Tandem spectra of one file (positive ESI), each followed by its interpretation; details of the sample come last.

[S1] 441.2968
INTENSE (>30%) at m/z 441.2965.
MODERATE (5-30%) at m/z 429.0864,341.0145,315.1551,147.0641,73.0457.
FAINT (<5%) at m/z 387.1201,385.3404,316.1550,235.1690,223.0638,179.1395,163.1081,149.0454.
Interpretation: Likely siloxane background ion. It comes off at 567 s.

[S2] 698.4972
INTENSE (>30%) at m/z 119.0849 [C9H11+].
MODERATE (5-30%) at m/z 683.4755,682.4754,681.4706 [C42H65O7+ loss of NH3],120.0881.
FAINT (<5%) at m/z 547.3964 [C33H55O6+ loss of C9H13NO],135.0812 [C9H11O+],57.0699 [C4H9+].
Interpretation: C42H68NO7+; most likely C42H64O7 as [M+NH4]+. No structure assigned. It comes off at 635 s.
Chance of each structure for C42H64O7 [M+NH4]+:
- CCCCCCCCCCCCCCCCCC(=O)OCC(O)C1OC(c2ccc(C)c(C)c2)OC2COC(c3ccc(C)c(C)c3)OC21 0.33
- something else 0.67

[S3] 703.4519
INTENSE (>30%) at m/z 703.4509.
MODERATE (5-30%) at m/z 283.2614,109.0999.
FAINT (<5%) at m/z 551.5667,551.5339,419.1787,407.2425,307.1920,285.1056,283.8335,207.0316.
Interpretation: Ion formula probably C42H64NaO7+. This scan alone may not settle the call. It comes off at 635 s.

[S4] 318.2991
INTENSE (>30%) at m/z 318.2998 [C18H40NO3+ (precursor)],256.2633 [C16H34NO+ loss of C2H6O2].
MODERATE (5-30%) at m/z 256.2949,213.2384,157.1018,83.0862 [C6H11+].
Interpretation: Ion formula C18H40NO3+; adduct and structure open. This scan alone may not settle the call. It comes off at 614 s.

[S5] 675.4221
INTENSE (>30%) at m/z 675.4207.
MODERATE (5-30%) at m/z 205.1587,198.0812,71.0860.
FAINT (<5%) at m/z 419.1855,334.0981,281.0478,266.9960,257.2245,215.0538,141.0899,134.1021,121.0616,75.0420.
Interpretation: Ion formula probably C40H60NaO7+. This ion alone may not settle the call. It comes off at 600 s.

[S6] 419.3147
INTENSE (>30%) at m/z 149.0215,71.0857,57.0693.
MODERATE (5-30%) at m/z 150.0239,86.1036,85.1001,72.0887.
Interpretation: Ion formula C26H43O4+; adduct and structure open. This scan alone may not settle the call. It comes off at 657 s.

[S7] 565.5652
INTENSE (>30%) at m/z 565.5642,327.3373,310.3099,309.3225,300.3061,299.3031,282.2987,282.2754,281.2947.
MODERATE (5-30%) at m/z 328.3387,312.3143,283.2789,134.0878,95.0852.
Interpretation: Ion formula C36H73N2O2+; adduct and structure open. This scan alone may not settle the call. It comes off at 601 s.

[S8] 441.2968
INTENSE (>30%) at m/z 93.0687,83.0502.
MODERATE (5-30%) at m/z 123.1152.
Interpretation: Ion formula probably C26H42NaO4+. This scan alone may not settle the call. It comes off at 581 s.

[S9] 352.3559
INTENSE (>30%) at m/z 352.3556 [C23H46NO+ (precursor)],86.0960 [C5H12N+],57.0698 [C4H9+].
MODERATE (5-30%) at m/z 156.1397,142.1220 [C8H16NO+],121.0996,112.0758 [C6H10NO+],85.0997,83.0852 [C6H11+],70.0639,69.0712,58.0650 [C3H8N+].
Interpretation: C23H46NO+; most likely C23H45NO as [M+H]+. No structure assigned. Class: Piperidines. This scan alone may not settle the call. It comes off at 594 s.
Chance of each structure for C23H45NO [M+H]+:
- 1-piperidin-1-yloctadecan-1-one, CCCCCCCCCCCCCCCCCC(=O)N1CCCCC1 (in silico) 0.10
- something else 0.90

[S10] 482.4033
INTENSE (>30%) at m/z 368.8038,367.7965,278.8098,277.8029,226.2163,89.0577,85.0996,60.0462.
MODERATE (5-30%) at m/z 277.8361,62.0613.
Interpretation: Ion formula probably C25H56NO7+. This scan alone may not settle the call. Some main peaks are unassigned, so the spectrum may be mixed. It comes off at 662 s.

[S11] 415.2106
INTENSE (>30%) at m/z 149.0206,119.0853 [C9H11+],91.0545 [C7H7+],65.0378 [C5H5+].
MODERATE (5-30%) at m/z 121.0273,117.0677,107.0831,105.0684,104.0614 [C8H8+•],85.1010 [C6H13+],79.0536 [C6H7+],57.0685,55.0544 [C4H7+].
Interpretation: Ion formula probably C24H31O6+. It comes off at 611 s.
Chance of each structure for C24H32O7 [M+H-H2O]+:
- Schizandrin, COc1cc2c(c(OC)c1OC)-c1c(cc(OC)c(OC)c1OC)CC(C)(O)C(C)C2 0.24
- something else 0.76

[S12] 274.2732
INTENSE (>30%) at m/z 140.0481,81.0696 [C6H9+ loss of C10H27NO2].
MODERATE (5-30%) at m/z 56.0493 [C3H6N+].
FAINT (<5%) at m/z 247.5087.
Interpretation: Ion formula probably C16H36NO2+. This scan alone may not settle the call. It comes off at 558 s.
Chance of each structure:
- Methyl pentadecanoate, CCCCCCCCCCCCCCC(=O)OC as [M+NH4]+ 0.23
- Lauryldiethanolamine, CCCCCCCCCCCCN(CCO)CCO as [M+H]+ 0.10
- something else 0.67

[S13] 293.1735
INTENSE (>30%) at m/z 149.0212,121.0276 [C7H5O2+ loss of C10H20O2],57.0695 [C4H9+].
MODERATE (5-30%) at m/z 151.0292,143.0779,95.0482 [C6H7O+ loss of C11H18O3],93.0684,93.0318,81.0676,71.0865 [C5H11+],65.0396,57.0323,55.0548 [C4H7+].
Interpretation: C17H25O4+; most likely C17H24O4 as [M+H]+. No structure assigned. This scan alone may not settle the call. It comes off at 574 s.
Chance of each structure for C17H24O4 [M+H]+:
- monoisononyl phthalate, CC(C)CCCCCCOC(=O)c1ccccc1C(=O)O 0.12
- 1-O-butyl 2-O-pentyl benzene-1,2-dicarboxylate, CCCCCOC(=O)c1ccccc1C(=O)OCCCC 0.07
- 2-nonoxycarbonylbenzoic acid, CCCCCCCCCOC(=O)c1ccccc1C(=O)O 0.04
- something else 0.77

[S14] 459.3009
INTENSE (>30%) at m/z 347.1762 [C20H28O3P+ loss of C8H16],119.0847 [C9H11+].
MODERATE (5-30%) at m/z 404.2340,403.2371 [C24H36O3P+ loss of C4H8],348.1794,292.1157,291.1125,235.0486,148.0504,135.0792,111.0418,99.0346,90.0625,57.0694 [C4H9+].
Interpretation: C28H44O3P+; most likely C28H43O3P as [M+H]+. No structure assigned. Class: Benzene and substituted derivatives. This scan alone may not settle the call. It comes off at 546 s.
Chance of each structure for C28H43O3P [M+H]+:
- bis(2,4-ditert-butylphenyl) hydrogen phosphite, CC(C)(C)c1ccc(OP(O)Oc2ccc(C(C)(C)C)cc2C(C)(C)C)c(C(C)(C)C)c1 0.40
- bis(3,5-ditert-butylphenyl) hydrogen phosphite, CC(C)(C)c1cc(OP(O)Oc2cc(C(C)(C)C)cc(C(C)(C)C)c2)cc(C(C)(C)C)c1 0.03
- bis(3,4-ditert-butylphenyl) hydrogen phosphite, CC(C)(C)c1ccc(OP(O)Oc2ccc(C(C)(C)C)c(C(C)(C)C)c2)cc1C(C)(C)C 0.03
- something else 0.54

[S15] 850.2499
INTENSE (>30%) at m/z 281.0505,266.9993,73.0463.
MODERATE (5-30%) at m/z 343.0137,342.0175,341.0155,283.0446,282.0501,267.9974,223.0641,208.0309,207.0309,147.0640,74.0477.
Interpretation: Likely siloxane background ion. It comes off at 646 s.

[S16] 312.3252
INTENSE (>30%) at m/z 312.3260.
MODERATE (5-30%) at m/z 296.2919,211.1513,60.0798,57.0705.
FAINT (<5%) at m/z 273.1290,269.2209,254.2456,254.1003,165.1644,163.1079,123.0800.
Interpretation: Ion formula probably C20H42NO+. It comes off at 538 s.

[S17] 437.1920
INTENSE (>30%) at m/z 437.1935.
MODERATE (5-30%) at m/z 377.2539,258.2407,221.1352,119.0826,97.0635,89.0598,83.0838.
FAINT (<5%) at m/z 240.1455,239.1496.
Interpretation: Ion formula probably C24H30NaO6+. This scan alone may not settle the call. It comes off at 626 s.

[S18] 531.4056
INTENSE (>30%) at m/z 111.1155,105.0000 [C3H5O2S+].
MODERATE (5-30%) at m/z 345.2072,275.1953,273.1869 [C15H29O2S+],151.0948,123.0126,97.1007 [C7H13+],87.0447 [C4H7O2+],85.1018 [C6H13+],83.0864 [C6H11+],73.0289 [C3H5O2+],57.0698 [C4H9+],55.0170 [C3H3O+].
Interpretation: Likely CCCCCCCCCCCCOC(=O)CCSCCC(=O)OCCCCCCC(O)CCCCC or a close isomer (C30H58O5S, [M+H]+). It comes off at 616 s.
Chance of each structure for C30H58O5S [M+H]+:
- Didodecyl 3,3'-sulphinylbispropionate, CCCCCCCCCCCCOC(=O)CC[S+]([O-])CCC(=O)OCCCCCCCCCCCC 0.30
- CCCCCCCCCCCCOC(=O)CCSCCC(=O)OCCCCCCC(O)CCCCC 0.05
- CCCCCCCCCCCCOC(=O)CCSCC(O)C(=O)OCCCCCCCCCCCC 0.04
- CC(C)CCCCCCCCCOC(=O)CC[S+]([O-])CCC(=O)OCCCCCCCCCC(C)C (in silico) 0.03
- CCCCCCCCCCCCOC(=O)CCSCCC(=O)OCCCCCCCCCCCCO (in silico) 0.03
- something else 0.55

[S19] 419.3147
INTENSE (>30%) at m/z 149.0220,57.0698 [C4H9+].
MODERATE (5-30%) at m/z 150.0253,121.0279 [C7H5O2+],93.0324,71.0849 [C5H11+],65.0385 [C5H5+],58.0739.
FAINT (<5%) at m/z 55.0544 [C4H7+].
Interpretation: C26H43O4+; most likely C26H42O4 as [M+H]+. No structure assigned. This scan alone may not settle the call. It comes off at 567 s.
Chance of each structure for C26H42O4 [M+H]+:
- Diisononyl phthalate, CC(C)CCCCCCOC(=O)c1ccccc1C(=O)OCCCCCCC(C)C 0.20
- Bis(3,5,5-trimethylhexyl) phthalate, CC(CCOC(=O)c1ccccc1C(=O)OCCC(C)CC(C)(C)C)CC(C)(C)C 0.07
- CC(C)CCCCCCCCOC(=O)c1ccccc1C(=O)OCCCCC(C)C 0.07
- CC(C)CCCCCCCOC(=O)c1ccccc1C(=O)OCCCCCC(C)C 0.05
- Octyl decyl phthalate, CCCCCCCCCCOC(=O)c1ccccc1C(=O)OCCCCCCCC 0.04
- something else 0.57

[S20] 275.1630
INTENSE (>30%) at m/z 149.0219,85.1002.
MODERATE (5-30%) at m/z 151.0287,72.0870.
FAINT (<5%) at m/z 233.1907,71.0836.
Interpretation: Ion formula C17H23O3+; adduct and structure open. This scan alone may not settle the call. It comes off at 588 s.

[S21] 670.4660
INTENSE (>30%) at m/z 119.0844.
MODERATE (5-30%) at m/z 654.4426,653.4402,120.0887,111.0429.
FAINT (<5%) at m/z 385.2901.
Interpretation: Ion formula probably C40H64NO7+. This scan alone may not settle the call. It comes off at 598 s.

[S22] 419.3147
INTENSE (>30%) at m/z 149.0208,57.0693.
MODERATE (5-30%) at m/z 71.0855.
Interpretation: [M+H]+ of C26H42O4; a weak lead is Diisononyl phthalate, CC(C)CCCCCCOC(=O)c1ccccc1C(=O)OCCCCCCC(C)C or something close to it. Some main peaks are unassigned, so the spectrum may be mixed. It comes off at 645 s.

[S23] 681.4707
INTENSE (>30%) at m/z 119.0847 [C9H11+].
MODERATE (5-30%) at m/z 647.5110,558.4346,518.4946,414.3292,273.1659,131.0670,120.0898,119.1383.
Interpretation: Ion formula probably C42H65O7+. This ion alone may not settle the call. It comes off at 626 s.

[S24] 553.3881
INTENSE (>30%) at m/z 553.3871 [C33H54NaO5+ (precursor)],313.1789.
MODERATE (5-30%) at m/z 371.2252,314.1768,297.2798 [C19H37O2+],263.1992,179.1037 [C9H16NaO2+],89.0626.
FAINT (<5%) at m/z 539.4092,345.2034 [C19H30NaO4+],315.1832,81.0699 [C6H9+].
Interpretation: [M+Na]+ of C33H54O5; a weak lead is vitamin e succinate, Cc1c(C)c2c(c(C)c1OC(=O)CCC(=O)O)CCC(C)(CCCC(C)CCCC(C)CCCC(C)C)O2 or something close to it. Class: Prenol lipids. This scan alone may not settle the call. It comes off at 617 s.
Chance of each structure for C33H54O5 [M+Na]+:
- vitamin e succinate, Cc1c(C)c2c(c(C)c1OC(=O)CCC(=O)O)CCC(C)(CCCC(C)CCCC(C)CCCC(C)C)O2 0.64
- something else 0.36

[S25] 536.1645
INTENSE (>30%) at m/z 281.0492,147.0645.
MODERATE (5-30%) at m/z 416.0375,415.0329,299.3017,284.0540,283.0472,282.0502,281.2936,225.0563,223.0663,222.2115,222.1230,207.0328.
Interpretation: Likely siloxane background ion. It comes off at 649 s.

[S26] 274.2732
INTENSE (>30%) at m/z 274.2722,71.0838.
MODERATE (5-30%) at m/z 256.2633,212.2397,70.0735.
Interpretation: Ion formula probably C16H36NO2+. It comes off at 627 s.

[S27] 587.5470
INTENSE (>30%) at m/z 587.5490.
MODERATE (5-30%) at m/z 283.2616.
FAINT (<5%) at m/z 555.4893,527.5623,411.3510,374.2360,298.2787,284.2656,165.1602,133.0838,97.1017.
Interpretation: Ion formula probably C36H72N2NaO2+. This ion alone may not settle the call. It comes off at 594 s.

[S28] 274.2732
INTENSE (>30%) at m/z 274.2730 [C16H36NO2+ (precursor)],256.2647 [C16H34NO+ loss of H2O],156.1365,121.1016 [C9H13+ loss of C7H23NO2],70.0649 [C4H8N+],57.0703 [C4H9+].
Interpretation: C16H36NO2+; most likely C16H35NO2 as [M+H]+. No structure assigned. It comes off at 659 s.
Chance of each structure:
- Lauryldiethanolamine, CCCCCCCCCCCCN(CCO)CCO as [M+H]+ 0.29
- Ethyl myristate, CCCCCCCCCCCCCC(=O)OCC as [M+NH4]+ 0.08
- something else 0.63

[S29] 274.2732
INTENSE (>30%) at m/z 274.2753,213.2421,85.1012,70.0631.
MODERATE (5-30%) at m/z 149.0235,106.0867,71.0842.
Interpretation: C16H36NO2+; most likely C16H35NO2 as [M+H]+. No structure assigned. It comes off at 604 s.

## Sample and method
Organism or sample type: Tunicata
MS platform: 6545 Q-TOF LC/MS
Preparation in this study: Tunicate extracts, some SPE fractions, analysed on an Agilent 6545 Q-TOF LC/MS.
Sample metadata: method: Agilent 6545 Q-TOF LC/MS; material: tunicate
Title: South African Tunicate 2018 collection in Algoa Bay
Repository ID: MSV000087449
